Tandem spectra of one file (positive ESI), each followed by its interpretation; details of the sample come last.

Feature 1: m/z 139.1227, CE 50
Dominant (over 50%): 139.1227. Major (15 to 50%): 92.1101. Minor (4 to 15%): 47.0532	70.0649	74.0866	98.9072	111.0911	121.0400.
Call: Ion formula probably C8H15N2+. This scan alone may not settle the call. The spectrum may be mixed. RT = 6.2 min

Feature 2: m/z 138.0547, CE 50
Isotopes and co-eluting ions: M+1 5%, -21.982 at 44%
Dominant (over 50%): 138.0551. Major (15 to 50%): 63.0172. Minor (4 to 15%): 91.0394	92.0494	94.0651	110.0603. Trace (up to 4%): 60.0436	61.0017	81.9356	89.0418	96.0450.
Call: The ion is C7H8NO2+. RT = 6.2 min

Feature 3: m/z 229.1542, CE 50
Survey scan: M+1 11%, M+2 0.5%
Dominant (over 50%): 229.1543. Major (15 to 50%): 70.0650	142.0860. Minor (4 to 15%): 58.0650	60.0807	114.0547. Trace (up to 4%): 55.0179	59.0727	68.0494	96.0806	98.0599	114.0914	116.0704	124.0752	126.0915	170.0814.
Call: [M]+ of C11H21N2O3; best candidate, uncertain: Tmap, CC(C(=O)N1CCCC1C(=O)[O-])[N+](C)(C)C. Likely class: Carboxylic acids and derivatives. RT = 6.2 min.
Chance of each structure for C11H20N2O3 [M]+: Tmap, CC(C(=O)N1CCCC1C(=O)[O-])[N+](C)(C)C: 0.70; none of these: 0.30
Peaks: 58.0650 C3H8N+ (C8H13NO3 lost); 60.0807 C3H10N+ (C8H11NO3 lost); 70.0650 C4H8N+ (C7H13NO3 lost); 114.0547 C5H8NO2+ (C6H13NO lost); 114.0914 C6H12NO+ (C5H9NO2 lost); 124.0752 C7H10NO+ (C4H11NO2 lost); 142.0860 C7H12NO2+ (C4H9NO lost); 229.1543 C11H21N2O3+ precursor

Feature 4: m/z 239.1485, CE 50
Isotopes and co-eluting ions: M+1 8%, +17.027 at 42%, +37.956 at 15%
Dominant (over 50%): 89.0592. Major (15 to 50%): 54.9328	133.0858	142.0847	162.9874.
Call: [M+H]+ of C10H22O6; best candidate, uncertain: pentaethylene glycol, OCCOCCOCCOCCOCCO. RT = 6.2 min.
Chance of each structure for C10H22O6 [M+H]+: pentaethylene glycol, OCCOCCOCCOCCOCCO: 0.59; none of these: 0.41
Peaks: 89.0592 C4H9O2+ (C6H14O4 lost); 133.0858 C6H13O3+ (C4H10O3 lost)

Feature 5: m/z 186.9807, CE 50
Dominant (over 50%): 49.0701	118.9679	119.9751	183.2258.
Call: Likely inorganic or metal-containing ion. This scan alone may not settle the call. RT = 6.2 min

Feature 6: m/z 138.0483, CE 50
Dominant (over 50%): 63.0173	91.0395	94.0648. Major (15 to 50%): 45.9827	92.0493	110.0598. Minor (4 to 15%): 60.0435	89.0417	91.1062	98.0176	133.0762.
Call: Losses from the precursor: C2H5NO2 to 63.0173. The spectrum may be mixed. RT = 6.2 min

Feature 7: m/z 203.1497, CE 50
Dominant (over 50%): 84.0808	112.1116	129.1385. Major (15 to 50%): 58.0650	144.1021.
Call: Ion formula probably C8H19N4O2+. The spectrum may be mixed. RT = 6.2 min.
Peaks: 58.0650 C3H8N+ (C5H11N3O2 lost); 84.0808 C5H10N+ (C3H9N3O2 lost); 112.1116 C7H14N+ (CH5N3O2 lost); 129.1385 C7H17N2+ (CH2N2O2 lost); 144.1021 C7H14NO2+ (CH5N3 lost)

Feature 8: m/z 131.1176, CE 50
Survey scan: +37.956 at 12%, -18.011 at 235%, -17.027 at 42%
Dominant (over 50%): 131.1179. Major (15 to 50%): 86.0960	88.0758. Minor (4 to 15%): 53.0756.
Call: Ion C6H15N2O+, likely [M+H]+ of C6H14N2O; structure open. RT = 6.2 min.
Chance of each structure for C6H14N2O [M+H]+: isoleucinamide, CCC(C)C(N)C(N)=O: 0.10; 2-(ethylamino)butanamide, CCNC(CC)C(N)=O: 0.05; N-(1-aminoethyl)butanamide, CCCC(=O)NC(C)N: 0.04; none of these: 0.81
Peaks: 86.0960 C5H12N+ (CH3NO lost); 88.0758 C4H10NO+ (C2H5N lost); 131.1179 C6H15N2O+ precursor

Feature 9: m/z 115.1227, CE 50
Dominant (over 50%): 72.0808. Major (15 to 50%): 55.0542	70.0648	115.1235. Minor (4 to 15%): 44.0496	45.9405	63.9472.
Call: Ion C6H15N2+, likely [M+H]+ of C6H14N2; structure open. RT = 6.2 min.
Chance of each structure for C6H14N2 [M+H]+: 2,4,5-trimethylimidazolidine, CC1NC(C)C(C)N1: 0.05; 2-methyl-1,3-diazepane, CC1NCCCCN1: 0.04; N'-ethenylbutane-1,4-diamine, C=CNCCCCN: 0.04; 2-(aziridin-1-yl)-2-methylpropan-1-amine, CC(C)(CN)N1CC1: 0.03; none of these: 0.84
Peaks: 44.0496 C2H6N+ (C4H9N lost); 55.0542 C4H7+ (C2H8N2 lost); 70.0648 C4H8N+ (C2H7N lost); 72.0808 C4H10N+ (C2H5N lost); 115.1235 C6H15N2+ precursor

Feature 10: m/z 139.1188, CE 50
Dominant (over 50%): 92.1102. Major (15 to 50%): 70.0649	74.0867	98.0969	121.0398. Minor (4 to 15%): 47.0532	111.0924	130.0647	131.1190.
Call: Unknown. The spectrum may be mixed. RT = 6.2 min

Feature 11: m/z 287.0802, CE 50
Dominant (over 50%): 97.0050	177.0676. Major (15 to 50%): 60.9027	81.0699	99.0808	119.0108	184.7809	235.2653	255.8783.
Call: [M+H]+ of C9H20O6P2, probably CCC1(COP(C)(=O)OC)COP(C)(=O)OC1. RT = 6.2 min.
Chance of each structure for C9H20O6P2 [M+H]+: CCC1(COP(C)(=O)OC)COP(C)(=O)OC1: 0.70; none of these: 0.30
Peaks: 81.0699 C6H9+; 97.0050 CH6O3P+ (C8H15O3P lost); 99.0808 C6H11O+ (C3H10O5P2 lost); 177.0676 C7H14O3P+ from *CC1(CC)COP(C)(=O)OC1

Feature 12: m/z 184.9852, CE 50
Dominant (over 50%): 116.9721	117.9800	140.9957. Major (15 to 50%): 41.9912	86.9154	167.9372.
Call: Likely inorganic or metal-containing ion. RT = 6.2 min

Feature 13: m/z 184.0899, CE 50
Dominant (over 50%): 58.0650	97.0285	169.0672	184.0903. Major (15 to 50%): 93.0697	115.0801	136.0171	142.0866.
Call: Ion formula probably C8H14N3S+. The spectrum may be mixed. RT = 6.2 min.
Peaks: 58.0650 C3H8N+ (C5H6N2S lost); 93.0697 C7H9+ (CH5N3S lost); 169.0672 C7H11N3S+•; 184.0903 C8H14N3S+ precursor

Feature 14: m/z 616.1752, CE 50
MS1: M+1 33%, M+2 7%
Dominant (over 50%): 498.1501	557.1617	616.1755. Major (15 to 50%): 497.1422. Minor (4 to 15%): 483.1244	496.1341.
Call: Tentative formulas, best first: C24H36NNaO14P+ (score 0.23, explains 100%). RT = 6.2 min

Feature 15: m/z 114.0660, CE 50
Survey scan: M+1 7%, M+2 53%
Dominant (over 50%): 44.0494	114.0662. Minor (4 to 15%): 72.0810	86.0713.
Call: [M+H]+ of C4H7N3O, probably Creatinine, CN1CC(=O)NC1=N. Likely class: Carboxylic acids and derivatives. RT = 6.2 min.
Chance of each structure for C4H7N3O [M+H]+: Creatinine, CN1CC(=O)NC1=N: 0.87; none of these: 0.13
Peaks: 44.0494 C2H6N+ (C2H2N2O lost); 86.0713 C3H8N3+ (CO lost); 114.0662 C4H8N3O+ precursor

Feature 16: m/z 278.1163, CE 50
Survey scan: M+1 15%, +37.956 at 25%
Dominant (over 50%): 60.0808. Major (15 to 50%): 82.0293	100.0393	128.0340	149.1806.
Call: Ion formula probably C10H20N3O4S+. This scan alone may not settle the call. RT = 6.2 min.
Peaks: 60.0808 C3H10N+; 82.0293 C4H4NO+ (C6H16N2O3S lost); 100.0393 C4H6NO2+ (C6H14N2O2S lost); 128.0340 C5H6NO3+ (C5H14N2OS lost)

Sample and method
Organism or sample type: Homo sapiens (uninfected)
Acquired on: Thermo Orbitrap Exploris 240
This injection: health: uninfected; material: red blood cells; time: 8 h; dose: 41 µM; chromatography: HILIC; Atlantis Premier BEH Z-HILIC (100 x 2.1mm, 1.7um)
Dataset: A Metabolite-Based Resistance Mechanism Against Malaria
